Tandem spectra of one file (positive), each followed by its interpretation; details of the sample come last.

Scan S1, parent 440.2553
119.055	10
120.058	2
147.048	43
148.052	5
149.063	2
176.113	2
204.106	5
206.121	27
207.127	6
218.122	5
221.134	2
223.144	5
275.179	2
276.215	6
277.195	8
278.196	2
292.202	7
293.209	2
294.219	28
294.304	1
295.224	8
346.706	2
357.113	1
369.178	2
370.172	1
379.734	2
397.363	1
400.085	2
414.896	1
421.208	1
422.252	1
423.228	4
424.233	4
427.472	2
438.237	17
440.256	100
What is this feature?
The ion is C25H34N3O4+. This scan alone may not settle the call. Observed at 2.7 min.

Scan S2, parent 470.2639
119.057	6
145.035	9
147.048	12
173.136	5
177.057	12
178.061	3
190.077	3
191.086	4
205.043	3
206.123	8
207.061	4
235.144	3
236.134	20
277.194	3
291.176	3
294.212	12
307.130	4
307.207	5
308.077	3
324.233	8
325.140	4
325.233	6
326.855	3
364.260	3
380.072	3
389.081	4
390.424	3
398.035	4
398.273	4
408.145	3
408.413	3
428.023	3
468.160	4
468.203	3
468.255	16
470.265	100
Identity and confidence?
Ion formula probably C26H36N3O5+. This scan alone may not settle the call. Observed at 2.7 min.

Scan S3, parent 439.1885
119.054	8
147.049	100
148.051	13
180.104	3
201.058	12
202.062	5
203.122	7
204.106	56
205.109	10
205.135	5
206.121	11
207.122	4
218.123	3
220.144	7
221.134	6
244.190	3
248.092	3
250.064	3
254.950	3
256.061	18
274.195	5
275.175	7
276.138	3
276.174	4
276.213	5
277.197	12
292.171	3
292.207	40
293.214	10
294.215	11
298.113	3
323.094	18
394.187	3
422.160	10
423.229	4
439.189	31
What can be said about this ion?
Ion formula probably C24H27N2O6+. This scan alone may not settle the call. Observed at 2.7 min.

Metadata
Sample origin: Homo sapiens
Mass spectrometer: impact
Run details: method: C18 reverse phase, ESI positive, Maxis Impact HD; material: feces; extract: ethanol-water (9:1); clinical group: healthy; time: day 6
Project: Malawi Legume Study
